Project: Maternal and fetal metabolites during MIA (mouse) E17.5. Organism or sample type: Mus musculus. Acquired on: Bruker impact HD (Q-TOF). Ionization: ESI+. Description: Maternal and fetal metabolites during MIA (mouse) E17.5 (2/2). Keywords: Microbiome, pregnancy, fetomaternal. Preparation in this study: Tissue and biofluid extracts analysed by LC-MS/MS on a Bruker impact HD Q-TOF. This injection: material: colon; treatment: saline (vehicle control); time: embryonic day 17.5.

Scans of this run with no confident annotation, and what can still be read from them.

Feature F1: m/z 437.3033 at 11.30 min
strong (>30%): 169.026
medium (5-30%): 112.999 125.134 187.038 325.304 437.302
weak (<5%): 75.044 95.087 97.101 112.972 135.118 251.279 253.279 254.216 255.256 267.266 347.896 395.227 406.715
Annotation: By mass alone: 125.134 C9H17+. Tentative formulas, best first: C22H46O6P+ 0.45. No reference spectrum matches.

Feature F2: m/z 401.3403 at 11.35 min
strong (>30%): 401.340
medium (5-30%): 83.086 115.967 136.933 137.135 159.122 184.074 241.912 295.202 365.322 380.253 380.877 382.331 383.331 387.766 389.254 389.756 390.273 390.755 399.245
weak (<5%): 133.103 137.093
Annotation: Neutral losses: H2O to 383.331. By mass alone: 83.086 C6H11+. Formula: undetermined. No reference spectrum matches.

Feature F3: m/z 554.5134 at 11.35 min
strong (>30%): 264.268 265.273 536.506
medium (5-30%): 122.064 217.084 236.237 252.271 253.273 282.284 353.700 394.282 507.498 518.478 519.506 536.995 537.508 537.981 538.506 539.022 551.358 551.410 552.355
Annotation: Neutral losses: H2O to 536.506. Formula: undetermined. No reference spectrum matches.

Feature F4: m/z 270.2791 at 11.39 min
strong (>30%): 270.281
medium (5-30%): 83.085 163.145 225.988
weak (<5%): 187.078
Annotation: Best ion formula, uncertain: C17H36NO+.

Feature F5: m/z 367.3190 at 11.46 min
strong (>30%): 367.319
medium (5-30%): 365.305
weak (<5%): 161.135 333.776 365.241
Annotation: Best ion formula, uncertain: C21H44NaO3+. A better scan would help confirm this.

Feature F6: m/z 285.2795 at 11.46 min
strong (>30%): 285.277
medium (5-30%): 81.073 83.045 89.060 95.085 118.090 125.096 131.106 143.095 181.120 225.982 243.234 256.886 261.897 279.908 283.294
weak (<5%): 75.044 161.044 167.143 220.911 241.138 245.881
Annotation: Neutral losses: C3H6 to 243.234. By mass alone: 89.060 C4H9O2+, 75.044 C3H7O2+. Formula: undetermined. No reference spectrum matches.

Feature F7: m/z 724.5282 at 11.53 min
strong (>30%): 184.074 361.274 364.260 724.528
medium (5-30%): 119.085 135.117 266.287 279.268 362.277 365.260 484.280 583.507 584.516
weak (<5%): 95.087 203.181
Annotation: Ion formula C41H75NO7P+; adduct and structure open. A better scan would help confirm this.
Annotated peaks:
- 724.528 C41H75NO7P+ precursor
- 361.274 C23H37O3+
- 203.181 C15H23+
- 184.074 C5H15NO4P+
- 135.117 C10H15+
- 119.085 C9H11+
- 95.087 C7H11+

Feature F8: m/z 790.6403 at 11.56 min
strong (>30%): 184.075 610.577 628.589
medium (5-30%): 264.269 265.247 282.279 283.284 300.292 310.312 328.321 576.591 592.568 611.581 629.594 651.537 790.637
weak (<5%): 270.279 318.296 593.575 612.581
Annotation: Neutral losses: C6H10O5 to 628.589, C6H12O6 to 610.577. Formula: undetermined. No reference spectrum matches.

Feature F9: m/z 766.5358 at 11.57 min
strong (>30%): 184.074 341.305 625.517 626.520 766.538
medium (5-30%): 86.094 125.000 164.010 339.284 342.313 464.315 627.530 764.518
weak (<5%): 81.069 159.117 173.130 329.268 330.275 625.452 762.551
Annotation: Ion formula C43H77NO8P+; adduct and structure open.

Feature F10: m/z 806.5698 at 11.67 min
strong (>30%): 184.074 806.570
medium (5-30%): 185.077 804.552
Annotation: Probably PC 38:6, C46H80NO8P, as [M+H]+. A better scan would help confirm this.
Annotated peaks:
- 806.570 C46H81NO8P+ precursor
- 184.074 C5H15NO4P+

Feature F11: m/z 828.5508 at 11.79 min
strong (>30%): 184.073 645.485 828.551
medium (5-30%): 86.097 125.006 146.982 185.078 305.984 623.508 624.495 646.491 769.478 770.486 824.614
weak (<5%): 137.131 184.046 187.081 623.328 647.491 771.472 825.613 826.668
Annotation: Best ion formula, uncertain: C46H80NNaO8P+.
Annotated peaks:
- 828.551 C46H80NNaO8P+ precursor
- 770.486 C43H72NaO8P+•
- 769.478 C43H71NaO8P+ (loss of C3H9N)
- 623.508 C41H67O4+
- 146.982 C2H5NaO4P+
- 86.097 C5H12N+

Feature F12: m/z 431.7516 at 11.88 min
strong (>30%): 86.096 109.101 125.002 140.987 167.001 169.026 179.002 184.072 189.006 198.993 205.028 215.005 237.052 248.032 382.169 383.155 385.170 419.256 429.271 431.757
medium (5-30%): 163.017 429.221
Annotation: By mass alone: 109.101 C8H13+, 86.096 C5H12N+. Formula: undetermined. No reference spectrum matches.

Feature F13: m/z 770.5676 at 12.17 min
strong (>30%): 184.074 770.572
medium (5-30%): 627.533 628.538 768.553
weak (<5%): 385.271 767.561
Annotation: Best ion formula, uncertain: C43H81NO8P+.
Annotated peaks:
- 770.572 C43H81NO8P+ precursor
- 385.271 C18H42O6P+
- 184.074 C5H15NO4P+

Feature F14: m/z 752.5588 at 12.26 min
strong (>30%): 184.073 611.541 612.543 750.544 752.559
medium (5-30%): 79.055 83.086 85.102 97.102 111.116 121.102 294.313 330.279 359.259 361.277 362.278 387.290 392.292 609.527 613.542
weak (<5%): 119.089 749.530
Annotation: Best ion formula, uncertain: C43H79NO7P+.
Annotated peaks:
- 752.559 C43H79NO7P+ precursor
- 611.541 C41H71O3+
- 392.292 C20H43NO4P+
- 387.290 C25H39O3+
- 361.277 C23H37O3+
- 359.259 C23H35O3+
- 184.073 C5H15NO4P+
- 121.102 C9H13+
- 97.102 C7H13+
- 85.102 C6H13+
- 83.086 C6H11+
- 79.055 C6H7+

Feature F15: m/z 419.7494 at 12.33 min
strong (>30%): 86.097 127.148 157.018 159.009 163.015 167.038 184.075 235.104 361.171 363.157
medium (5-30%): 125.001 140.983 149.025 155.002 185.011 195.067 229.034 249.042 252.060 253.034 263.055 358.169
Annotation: By mass alone: 127.148 C9H19+, 86.097 C5H12N+. Formula: undetermined. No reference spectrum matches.

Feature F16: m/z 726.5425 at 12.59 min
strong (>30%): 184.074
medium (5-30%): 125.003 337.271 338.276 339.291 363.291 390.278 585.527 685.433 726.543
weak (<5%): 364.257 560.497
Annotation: Best ion formula, uncertain: C39H78NNaO7P+. This ion alone may not settle the call.
Annotated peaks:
- 726.543 C39H78NNaO7P+ precursor
- 363.291 C23H39O3+
- 339.291 C21H39O3+
- 337.271 C19H38NaO3+

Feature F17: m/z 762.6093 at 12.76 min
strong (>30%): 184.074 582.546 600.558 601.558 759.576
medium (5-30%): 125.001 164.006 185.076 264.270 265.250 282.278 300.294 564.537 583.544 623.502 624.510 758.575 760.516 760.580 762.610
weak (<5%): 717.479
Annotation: Neutral losses: C6H10O5 to 600.558, C6H12O6 to 582.546. Formula: undetermined. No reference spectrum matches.

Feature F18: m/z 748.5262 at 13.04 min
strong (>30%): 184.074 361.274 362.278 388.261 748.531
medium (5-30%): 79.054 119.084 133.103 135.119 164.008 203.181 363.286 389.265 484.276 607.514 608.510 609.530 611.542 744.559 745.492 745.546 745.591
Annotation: Formula: undetermined. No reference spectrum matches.

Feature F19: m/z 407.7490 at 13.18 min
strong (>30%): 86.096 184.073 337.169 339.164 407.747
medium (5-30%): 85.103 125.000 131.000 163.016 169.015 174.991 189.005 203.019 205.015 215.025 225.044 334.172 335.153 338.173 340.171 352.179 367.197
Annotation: Formula: undetermined. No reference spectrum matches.

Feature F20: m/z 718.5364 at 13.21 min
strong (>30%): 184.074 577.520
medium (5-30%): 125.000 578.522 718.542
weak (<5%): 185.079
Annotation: Best ion formula, uncertain: C39H77NO8P+. Class: Glycerophospholipids.
Annotated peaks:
- 718.542 C39H77NO8P+ precursor
- 577.520 C37H69O4+
- 184.074 C5H15NO4P+
- 125.000 C2H6O4P+

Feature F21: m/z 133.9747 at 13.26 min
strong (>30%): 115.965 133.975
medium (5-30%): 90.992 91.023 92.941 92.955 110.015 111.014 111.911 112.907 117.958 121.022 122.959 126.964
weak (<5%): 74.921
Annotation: Likely inorganic or metal-containing ion.

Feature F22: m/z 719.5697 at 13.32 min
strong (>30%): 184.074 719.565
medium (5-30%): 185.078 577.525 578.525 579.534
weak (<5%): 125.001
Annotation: Ion C39H80N2O7P+, likely [M+H]+ of C39H79N2O7P; structure open.
Annotated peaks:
- 719.565 C39H80N2O7P+ precursor
- 579.534 C37H71O4+
- 184.074 C5H15NO4P+
- 125.001 C2H6O4P+
